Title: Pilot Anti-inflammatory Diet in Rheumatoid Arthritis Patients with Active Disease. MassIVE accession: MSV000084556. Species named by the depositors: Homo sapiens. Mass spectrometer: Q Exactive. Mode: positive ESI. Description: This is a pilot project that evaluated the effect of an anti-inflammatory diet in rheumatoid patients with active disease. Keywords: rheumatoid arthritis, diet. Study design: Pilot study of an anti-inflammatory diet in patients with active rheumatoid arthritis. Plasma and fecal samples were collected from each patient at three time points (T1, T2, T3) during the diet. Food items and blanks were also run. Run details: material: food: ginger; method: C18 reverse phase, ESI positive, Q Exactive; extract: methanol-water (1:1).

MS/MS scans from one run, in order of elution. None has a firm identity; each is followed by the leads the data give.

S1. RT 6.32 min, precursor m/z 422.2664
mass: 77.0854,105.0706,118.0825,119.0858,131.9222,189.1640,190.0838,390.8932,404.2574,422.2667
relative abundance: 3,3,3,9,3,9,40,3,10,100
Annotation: Mass differences fit H2O to 404.2574. Tentative formulas, best first: C20H41NO6P+ (score 0.77, explains 72%). The first would be C20H40NO6P as [M+H]+. If C20H41NO6P+: fragments: 404.2574 C20H39NO5P+, 189.1640 C14H21+, 119.0858 C9H11+, 105.0706 C8H9+. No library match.

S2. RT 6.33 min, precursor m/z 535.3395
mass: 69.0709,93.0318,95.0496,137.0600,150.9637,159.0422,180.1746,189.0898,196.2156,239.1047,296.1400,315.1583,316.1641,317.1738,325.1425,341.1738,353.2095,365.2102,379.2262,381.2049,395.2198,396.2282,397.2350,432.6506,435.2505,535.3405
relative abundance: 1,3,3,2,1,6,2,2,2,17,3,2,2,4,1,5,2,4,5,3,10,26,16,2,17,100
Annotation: Tentative formulas, best first: C27H52O8P+ (score 0.62, explains 91%). The first would be C27H51O8P as [M+H]+. If C27H52O8P+: assigned ions: 435.2505 C21H40O7P+, 397.2350 C18H38O7P+, 395.2198 C18H36O7P+, 381.2049 C17H34O7P+, 379.2262 C18H36O6P+, 365.2102 C17H34O6P+, 353.2095 C16H34O6P+, 341.1738 C14H30O7P+, 325.1425 C13H26O7P+, 317.1738 C12H30O7P+, 315.1583 C12H28O7P+, 239.1047 C9H20O5P+, 159.0422 C3H12O5P+, 95.0496 C6H7O+, 69.0709 C5H9+. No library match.

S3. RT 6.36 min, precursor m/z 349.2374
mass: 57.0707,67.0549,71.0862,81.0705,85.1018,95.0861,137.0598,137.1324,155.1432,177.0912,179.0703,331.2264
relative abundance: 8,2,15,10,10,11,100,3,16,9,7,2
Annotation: [M+H]+ of C21H32O4; a weak lead is [10]-Gingerdione, CCCCCCCCCC(=O)CC(=O)CCc1ccc(O)c(OC)c1 or something close to it. Class: Phenols.
Structure candidates for C21H32O4 [M+H]+, most likely first: [10]-Gingerdione, CCCCCCCCCC(=O)CC(=O)CCc1ccc(O)c(OC)c1, p=19%; none of these, p=81%
Peak formulas, by exact mass: 179.0703 C10H11O3+; 177.0912 C11H13O2+; 155.1432 C10H19O+; 95.0861 C7H11+; 85.1018 C6H13+; 81.0705 C6H9+; 71.0862 C5H11+; 57.0707 C4H9+

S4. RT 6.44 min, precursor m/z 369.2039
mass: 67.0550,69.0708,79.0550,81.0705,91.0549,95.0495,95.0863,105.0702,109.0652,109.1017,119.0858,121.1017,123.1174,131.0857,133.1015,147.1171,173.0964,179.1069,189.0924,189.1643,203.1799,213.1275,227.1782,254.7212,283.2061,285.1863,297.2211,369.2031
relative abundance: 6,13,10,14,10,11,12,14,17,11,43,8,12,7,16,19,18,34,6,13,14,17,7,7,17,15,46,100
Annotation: Best ion formula, uncertain: C21H30NaO4+.
Structure candidates for C21H30O4 [M+Na]+, most likely first: Corticosterone, CC12CCC(=O)C=C1CCC1C2C(O)CC2(C)C(C(=O)CO)CCC12, p=10%; Algestone, CC(=O)C1(O)C(O)CC2C3CCC4=CC(=O)CCC4(C)C3CCC21C, p=5%; C=C1CCC2OC2(C)CCC2C1CC2(C)C(=O)C=CC(C)(C)C(=O)O, p=3%; none of these, p=82%
Peak formulas, by exact mass: 369.2031 C21H30NaO4+ (precursor); 285.1863 C19H25O2+; 283.2061 C20H27O+; 213.1275 C15H17O+; 203.1799 C15H23+; 189.1643 C14H21+; 179.1069 C11H15O2+; 173.0964 C12H13O+; 147.1171 C11H15+; 133.1015 C10H13+; 131.0857 C10H11+; 123.1174 C9H15+; 121.1017 C9H13+; 119.0858 C9H11+; 109.1017 C8H13+; 109.0652 C7H9O+; 105.0702 C8H9+; 95.0863 C7H11+; 95.0495 C6H7O+; 91.0549 C7H7+; 81.0705 C6H9+; 79.0550 C6H7+; 69.0708 C5H9+; 67.0550 C5H7+

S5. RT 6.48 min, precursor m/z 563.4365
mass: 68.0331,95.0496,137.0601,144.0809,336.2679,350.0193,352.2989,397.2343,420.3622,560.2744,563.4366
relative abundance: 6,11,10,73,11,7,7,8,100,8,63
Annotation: Fragments with one fitting formula: 144.0809 C10H10N+, 95.0496 C6H7O+. No confident formula. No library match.

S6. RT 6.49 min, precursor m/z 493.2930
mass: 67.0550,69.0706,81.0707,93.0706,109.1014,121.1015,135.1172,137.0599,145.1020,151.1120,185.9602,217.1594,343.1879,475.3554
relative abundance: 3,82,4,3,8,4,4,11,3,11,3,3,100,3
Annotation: Tentative formulas, best first: C24H46O8P+ (score 0.53, explains 84%); C29H42NaO5+ (score 0.10, explains 84%). The first would be C24H45O8P as [M+H]+. If C24H46O8P+: fragment formulas: 343.1879 C14H32O7P+, 151.1120 C10H15O+, 121.1015 C9H13+, 109.1014 C8H13+, 69.0706 C5H9+. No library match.

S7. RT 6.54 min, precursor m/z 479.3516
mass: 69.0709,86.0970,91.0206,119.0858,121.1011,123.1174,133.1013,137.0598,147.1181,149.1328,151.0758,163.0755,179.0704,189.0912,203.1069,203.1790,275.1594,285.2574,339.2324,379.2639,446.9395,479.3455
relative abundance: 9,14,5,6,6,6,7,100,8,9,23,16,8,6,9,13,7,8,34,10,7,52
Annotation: Fragments with one fitting formula: 151.0758 C9H11O2+, 149.1328 C11H17+, 133.1013 C10H13+, 123.1174 C9H15+, 121.1011 C9H13+, 119.0858 C9H11+, 86.0970 C5H12N+. No confident formula. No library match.

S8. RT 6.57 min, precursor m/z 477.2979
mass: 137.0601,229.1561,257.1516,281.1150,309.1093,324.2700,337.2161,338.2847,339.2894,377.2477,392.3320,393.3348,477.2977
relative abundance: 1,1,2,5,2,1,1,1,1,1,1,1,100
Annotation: Tentative formulas, best first: C29H42NaO4+ (score 0.10, explains 71%). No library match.
